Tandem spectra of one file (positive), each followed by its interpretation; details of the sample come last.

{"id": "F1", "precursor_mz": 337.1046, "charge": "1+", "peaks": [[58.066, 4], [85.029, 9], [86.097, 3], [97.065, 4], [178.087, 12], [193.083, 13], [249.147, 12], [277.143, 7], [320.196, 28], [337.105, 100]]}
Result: Tentative composition C18H18NaO5+. This spectrum alone may not be enough to confirm it. Retention 1.8 min.

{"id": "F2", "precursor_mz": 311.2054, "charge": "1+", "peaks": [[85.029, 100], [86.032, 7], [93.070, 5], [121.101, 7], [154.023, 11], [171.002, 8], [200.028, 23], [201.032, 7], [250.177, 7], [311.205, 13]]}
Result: Fragments with one fitting formula: 121.101 C9H13+, 93.070 C7H9+, 85.029 C4H5O2+. Retention 1.8 min.

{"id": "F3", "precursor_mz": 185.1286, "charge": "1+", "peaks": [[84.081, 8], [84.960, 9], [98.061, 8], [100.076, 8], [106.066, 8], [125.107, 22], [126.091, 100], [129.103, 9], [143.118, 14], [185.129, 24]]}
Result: Likely N-[3-(2-oxopyrrolidin-1-yl)propyl]acetamide, CC(=O)NCCCN1CCCC1=O (C9H16N2O2, [M+H]+). (p = 0.74). Retention 1.8 min.
Annotated peaks: 185.129 = precursor | 143.118 = C7H15N2O+ (C2H2O lost) | 129.103 = C6H13N2O+ (C3H4O lost) | 126.091 = C7H12NO+ from *CCCN1CCCC1=O | 125.107 = C7H13N2+ (C2H4O2 lost) | 106.066 = C7H8N+ (C2H9NO2 lost) | 100.076 = C5H10NO+ (C4H7NO lost) | 98.061 = C5H8NO+ (C4H9NO lost) | 84.081 = C5H10N+
Possible structures for C9H16N2O2 [M+H]+ (probability): N-[3-(2-oxopyrrolidin-1-yl)propyl]acetamide, CC(=O)NCCCN1CCCC1=O 0.74 | other 0.26

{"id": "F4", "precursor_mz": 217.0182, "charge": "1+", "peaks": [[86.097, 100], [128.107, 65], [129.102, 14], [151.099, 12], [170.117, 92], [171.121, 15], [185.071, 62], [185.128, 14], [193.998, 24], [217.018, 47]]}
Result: Unassigned. Retention 1.8 min.

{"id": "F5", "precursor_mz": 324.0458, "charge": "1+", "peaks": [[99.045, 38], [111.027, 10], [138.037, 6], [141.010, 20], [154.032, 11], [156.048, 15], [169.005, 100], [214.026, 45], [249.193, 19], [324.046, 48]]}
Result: Tentative composition C15H15ClNO3S+. (p = 0.69). Retention 1.8 min.
Annotated peaks: 324.046 = precursor | 214.026 = C9H9ClNO3+ | 169.005 = C8H6ClO2+ | 156.048 = C7H10NOS+ | 154.032 = C7H8NOS+ | 141.010 = C7H6ClO+ | 138.037 = C7H8NS+ | 111.027 = C6H7S+ | 99.045 = C5H7O2+
Possible structures for C15H14ClNO3S [M+H]+ (probability): O=C(O)C(c1ccc(Cl)cc1)[N+]1([O-])CCc2sccc2C1 (in silico) 0.09 | O=C(O)C(c1ccccc1Cl)[N+]1([O-])CCc2sccc2C1 (in silico) 0.05 | other 0.86

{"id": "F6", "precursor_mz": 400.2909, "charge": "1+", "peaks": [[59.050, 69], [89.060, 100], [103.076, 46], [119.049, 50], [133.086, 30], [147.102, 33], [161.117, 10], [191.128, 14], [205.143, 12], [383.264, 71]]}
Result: Ion C18H42NO8+, likely [M+NH4]+ of C18H38O8; structure open. Class: Organooxygen compounds. (p = 0.81). Retention 1.9 min.
Annotated peaks: 205.143 = C10H21O4+ | 191.128 = C9H19O4+ | 161.117 = C8H17O3+ | 147.102 = C7H15O3+ | 133.086 = C6H13O3+ | 119.049 = C8H7O+ | 103.076 = C5H11O2+ | 89.060 = C4H9O2+ | 59.050 = C3H7O+

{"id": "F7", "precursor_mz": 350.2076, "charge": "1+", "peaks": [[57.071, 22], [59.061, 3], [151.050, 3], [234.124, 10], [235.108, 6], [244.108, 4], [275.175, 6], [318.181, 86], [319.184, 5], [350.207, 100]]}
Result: Ion C18H28N3O4+, likely [M+H]+ of C18H27N3O4; structure open. Retention 1.9 min.

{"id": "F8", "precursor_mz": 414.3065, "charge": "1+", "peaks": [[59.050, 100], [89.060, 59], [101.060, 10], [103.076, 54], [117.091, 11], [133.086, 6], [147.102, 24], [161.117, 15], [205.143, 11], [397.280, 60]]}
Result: Ion C19H44NO8+, likely [M+NH4]+ of C19H40O8; structure open. Class: Organooxygen compounds. (p = 0.88). Retention 1.9 min.
Annotated peaks: 397.280 = C19H41O8+ (NH3 lost) | 205.143 = C10H21O4+ | 161.117 = C8H17O3+ | 147.102 = C7H15O3+ | 133.086 = C6H13O3+ | 117.091 = C6H13O2+ | 103.076 = C5H11O2+ | 101.060 = C5H9O2+ | 89.060 = C4H9O2+ | 59.050 = C3H7O+
Possible structures for C19H40O8 [M+NH4]+ (probability): CCCCOCCOCCOCCOCCOCCOCCOCCOC 0.23 | other 0.77

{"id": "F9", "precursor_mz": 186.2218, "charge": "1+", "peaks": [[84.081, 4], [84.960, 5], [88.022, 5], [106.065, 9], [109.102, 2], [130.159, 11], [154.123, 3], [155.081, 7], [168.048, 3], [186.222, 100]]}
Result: Composition C12H28N+; not identified further. Retention 1.9 min.

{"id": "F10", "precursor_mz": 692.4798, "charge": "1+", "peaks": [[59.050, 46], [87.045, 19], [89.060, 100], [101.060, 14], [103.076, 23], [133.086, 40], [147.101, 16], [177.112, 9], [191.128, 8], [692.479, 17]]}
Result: Ion C32H70NO14+, likely [M+NH4]+ of C32H66O14; structure open. Class: Organooxygen compounds. (p = 0.79). Retention 1.9 min.
Annotated peaks: 692.479 = precursor | 191.128 = C9H19O4+ | 177.112 = C8H17O4+ | 147.101 = C7H15O3+ | 133.086 = C6H13O3+ | 103.076 = C5H11O2+ | 101.060 = C5H9O2+ | 89.060 = C4H9O2+ | 87.045 = C4H7O2+ | 59.050 = C3H7O+

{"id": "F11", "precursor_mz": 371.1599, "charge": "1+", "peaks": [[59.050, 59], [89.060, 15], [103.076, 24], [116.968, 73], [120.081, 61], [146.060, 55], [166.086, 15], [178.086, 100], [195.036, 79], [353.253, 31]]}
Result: Likely COC(=O)NC(Cc1ccccc1)C(=O)NC(Cc1ccccc1)C(=O)O or a close isomer (C20H22N2O5, [M+H]+). Class: Carboxylic acids and derivatives. (p = 0.73). Retention 1.9 min.
Annotated peaks: 178.086 = C10H12NO2+ | 166.086 = C9H12NO2+ | 146.060 = C9H8NO+ | 120.081 = C8H10N+ | 103.076 = C5H11O2+ | 59.050 = C3H7O+
Possible structures for C20H22N2O5 [M+H]+ (probability): COC(=O)NC(Cc1ccccc1)C(=O)NC(Cc1ccccc1)C(=O)O 0.73 | other 0.27

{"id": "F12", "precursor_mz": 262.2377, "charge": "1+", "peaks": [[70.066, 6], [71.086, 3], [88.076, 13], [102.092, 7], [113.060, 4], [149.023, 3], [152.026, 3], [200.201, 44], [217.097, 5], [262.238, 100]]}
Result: [M+H]+ of C14H31NO3; best candidate, uncertain: 2-[2-(2-hydroxyethoxy)ethyl-octylamino]ethanol, CCCCCCCCN(CCO)CCOCCO. Class: Organonitrogen compounds. (p = 0.67). Retention 1.9 min.
Annotated peaks: 262.238 = precursor | 200.201 = C12H26NO+ (C2H6O2 lost) | 113.060 = C6H9O2+ | 102.092 = C5H12NO+ | 88.076 = C4H10NO+ | 71.086 = C5H11+ | 70.066 = C4H8N+
Possible structures for C14H31NO3 [M+H]+ (probability): 2-[2-(2-hydroxyethoxy)ethyl-octylamino]ethanol, CCCCCCCCN(CCO)CCOCCO 0.67 | other 0.33

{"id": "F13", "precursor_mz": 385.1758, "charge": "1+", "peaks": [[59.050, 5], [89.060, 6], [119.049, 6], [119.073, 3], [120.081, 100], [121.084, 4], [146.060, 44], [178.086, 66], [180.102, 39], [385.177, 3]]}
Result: Tentatively COC(=O)NC(Cc1ccccc1)C(=O)NC(Cc1ccccc1)C(=O)OC or a related isomer (C21H24N2O5, [M+H]+). Class: Carboxylic acids and derivatives. (p = 0.52). Retention 1.9 min.
Annotated peaks: 385.177 = precursor | 180.102 = C10H14NO2+ | 178.086 = C10H12NO2+ | 146.060 = C9H8NO+ | 120.081 = C8H10N+ | 119.049 = C8H7O+ | 59.050 = C3H7O+
Possible structures for C21H24N2O5 [M+H]+ (probability): COC(=O)NC(Cc1ccccc1)C(=O)NC(Cc1ccccc1)C(=O)OC 0.33 | COC(=O)C(Cc1ccccc1)NC(=O)NC(Cc1ccccc1)C(=O)OC 0.04 | other 0.63

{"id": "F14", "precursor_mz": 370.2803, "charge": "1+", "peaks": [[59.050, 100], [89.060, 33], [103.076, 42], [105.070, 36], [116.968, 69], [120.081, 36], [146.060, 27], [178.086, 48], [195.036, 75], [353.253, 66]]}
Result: Tentative composition C17H40NO7+. Class: Organooxygen compounds. (p = 0.78). Retention 1.9 min.
Annotated peaks: 105.070 = C8H9+ | 103.076 = C5H11O2+ | 89.060 = C4H9O2+ | 59.050 = C3H7O+

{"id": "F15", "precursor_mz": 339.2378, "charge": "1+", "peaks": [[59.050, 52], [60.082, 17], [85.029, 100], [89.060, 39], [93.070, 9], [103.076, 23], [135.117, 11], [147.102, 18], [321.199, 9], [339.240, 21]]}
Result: Ion C16H35O7+, likely [M+H]+ of C16H34O7; structure open. (p = 0.77). Retention 1.9 min.
Annotated peaks: 339.240 = precursor | 147.102 = C7H15O3+ | 135.117 = C10H15+ | 103.076 = C5H11O2+ | 93.070 = C7H9+ | 89.060 = C4H9O2+ | 85.029 = C4H5O2+ | 59.050 = C3H7O+

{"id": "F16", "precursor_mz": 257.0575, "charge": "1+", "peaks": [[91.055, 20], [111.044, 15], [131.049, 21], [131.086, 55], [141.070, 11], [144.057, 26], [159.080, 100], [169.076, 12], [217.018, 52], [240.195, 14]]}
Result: Mass differences fit H3PO4 to 159.080. Fragments with one fitting formula: 131.086 C10H11+, 131.049 C9H7O+, 111.044 C6H7O2+, 91.055 C7H7+. Retention 1.9 min.

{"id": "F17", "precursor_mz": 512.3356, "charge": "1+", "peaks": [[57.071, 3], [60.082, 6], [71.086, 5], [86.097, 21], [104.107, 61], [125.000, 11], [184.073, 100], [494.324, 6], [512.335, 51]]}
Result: Tentatively the lipid LPC 16:0;O (C24H50NO8P, [M+H]+). (p = 0.98). Retention 1.9 min.
Annotated peaks: 512.335 = precursor | 184.073 = C5H15NO4P+ | 125.000 = C2H6O4P+ | 104.107 = C5H14NO+ | 86.097 = C5H12N+ | 71.086 = C5H11+ | 60.082 = C3H10N+

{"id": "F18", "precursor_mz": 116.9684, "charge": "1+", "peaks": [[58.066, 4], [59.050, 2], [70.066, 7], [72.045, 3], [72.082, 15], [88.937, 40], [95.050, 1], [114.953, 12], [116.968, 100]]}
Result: Likely inorganic or metal-containing ion. (p = 0.80). Retention 1.9 min.

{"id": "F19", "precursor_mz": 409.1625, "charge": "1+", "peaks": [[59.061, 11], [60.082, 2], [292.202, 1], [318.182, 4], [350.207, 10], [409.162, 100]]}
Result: Composition C22H26NaO6+; not identified further. Another ion of the same compound would help confirm this. Retention 1.9 min.

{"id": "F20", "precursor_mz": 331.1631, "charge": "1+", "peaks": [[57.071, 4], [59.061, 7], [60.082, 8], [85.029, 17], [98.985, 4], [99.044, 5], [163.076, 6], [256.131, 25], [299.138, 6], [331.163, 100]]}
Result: Mass differences fit CH4O to 299.138, C2H5NO2 to 256.131. Fragments with one fitting formula: 99.044 C5H7O2+, 85.029 C4H5O2+. Retention 1.9 min.

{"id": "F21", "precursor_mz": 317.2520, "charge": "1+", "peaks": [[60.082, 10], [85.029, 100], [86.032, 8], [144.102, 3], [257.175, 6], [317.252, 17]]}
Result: Tentative composition C17H34NO4+. What was isolated is the M+1 isotope of that ion. (p = 0.71). Retention 1.9 min.

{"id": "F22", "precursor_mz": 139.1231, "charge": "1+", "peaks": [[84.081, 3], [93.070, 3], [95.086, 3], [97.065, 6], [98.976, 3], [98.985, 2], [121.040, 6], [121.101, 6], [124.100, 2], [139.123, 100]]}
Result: Tentative composition C8H15N2+. Retention 1.9 min.

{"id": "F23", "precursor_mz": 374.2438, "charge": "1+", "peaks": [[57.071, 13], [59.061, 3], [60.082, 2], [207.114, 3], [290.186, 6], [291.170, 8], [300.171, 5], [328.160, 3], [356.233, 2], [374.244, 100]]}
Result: Mass differences fit H2O to 356.233. Retention 1.9 min.

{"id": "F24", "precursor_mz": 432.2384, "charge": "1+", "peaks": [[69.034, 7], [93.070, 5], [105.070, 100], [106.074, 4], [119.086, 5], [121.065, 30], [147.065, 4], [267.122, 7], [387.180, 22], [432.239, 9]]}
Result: Tentative composition C24H34NO6+. (p = 0.85). Retention 1.9 min.
Annotated peaks: 432.239 = precursor | 147.065 = C6H11O4+ | 121.065 = C8H9O+ | 119.086 = C9H11+ | 105.070 = C8H9+ | 93.070 = C7H9+ | 69.034 = C4H5O+

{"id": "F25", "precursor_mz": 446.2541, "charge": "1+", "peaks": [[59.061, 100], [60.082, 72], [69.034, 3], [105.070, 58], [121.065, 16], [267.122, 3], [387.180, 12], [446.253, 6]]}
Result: Fragments with one fitting formula: 121.065 C8H9O+, 105.070 C8H9+. Retention 2.0 min.

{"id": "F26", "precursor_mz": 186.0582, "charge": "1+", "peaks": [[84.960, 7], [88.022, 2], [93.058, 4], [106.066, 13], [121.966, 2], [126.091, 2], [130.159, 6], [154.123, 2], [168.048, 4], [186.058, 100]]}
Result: Tentative composition C8H12NO2S+. (p = 0.62). Retention 2.0 min.
Annotated peaks: 186.058 = precursor | 168.048 = C8H10NOS+ (H2O lost) | 126.091 = C7H12NO+ (COS lost) | 106.066 = C7H8N+ (CH4O2S lost) | 93.058 = C6H7N+• | 88.022 = C3H6NS+ (C5H6O2 lost)

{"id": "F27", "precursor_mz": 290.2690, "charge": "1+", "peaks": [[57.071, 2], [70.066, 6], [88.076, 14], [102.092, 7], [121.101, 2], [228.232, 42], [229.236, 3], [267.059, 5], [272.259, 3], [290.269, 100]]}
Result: Likely 2-[decyl-[2-(2-hydroxyethoxy)ethyl]amino]ethanol, CCCCCCCCCCN(CCO)CCOCCO or a close isomer (C16H35NO3, [M+H]+). (p = 0.71). Retention 2.0 min.
Annotated peaks: 290.269 = precursor | 272.259 = C16H34NO2+ (H2O lost) | 228.232 = C14H30NO+ (C2H6O2 lost) | 102.092 = C5H12NO+ | 88.076 = C4H10NO+ | 70.066 = C4H8N+ | 57.071 = C4H9+
Possible structures for C16H35NO3 [M+H]+ (probability): 2-[decyl-[2-(2-hydroxyethoxy)ethyl]amino]ethanol, CCCCCCCCCCN(CCO)CCOCCO 0.71 | other 0.29

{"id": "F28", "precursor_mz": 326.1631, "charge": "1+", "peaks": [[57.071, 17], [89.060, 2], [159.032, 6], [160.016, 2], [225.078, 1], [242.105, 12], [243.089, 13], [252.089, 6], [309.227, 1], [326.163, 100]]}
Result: Ion C17H20N5O2+, likely [M+H]+ of C17H19N5O2; structure open. (p = 0.72). Retention 2.0 min.
Annotated peaks: 326.163 = precursor | 252.089 = C13H10N5O+ (C4H10O lost) | 243.089 = C12H11N4O2+ (C5H9N lost) | 242.105 = C12H12N5O+ (C5H8O lost) | 225.078 = C12H9N4O+ | 159.032 = C9H5NO2+• | 57.071 = C4H9+

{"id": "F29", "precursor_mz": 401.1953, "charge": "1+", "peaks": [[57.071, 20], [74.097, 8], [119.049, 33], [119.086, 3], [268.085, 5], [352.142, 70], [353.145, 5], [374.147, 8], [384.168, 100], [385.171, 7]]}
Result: Likely metal adduct ion. (p = 0.53). Retention 2.0 min.

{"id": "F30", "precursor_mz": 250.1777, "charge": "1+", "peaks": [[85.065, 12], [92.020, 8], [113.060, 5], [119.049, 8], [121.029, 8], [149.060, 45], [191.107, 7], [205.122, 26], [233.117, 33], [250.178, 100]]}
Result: Composition C13H25NNaO2+; not identified further. Another ion of the same compound would help confirm this. Retention 2.0 min.

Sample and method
Species: Homo sapiens
Mass spectrometer: Q-Exactive MS
Study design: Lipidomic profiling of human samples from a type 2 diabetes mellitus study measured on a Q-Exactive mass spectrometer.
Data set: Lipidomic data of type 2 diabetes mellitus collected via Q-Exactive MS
Keywords: metabolomics
Accession: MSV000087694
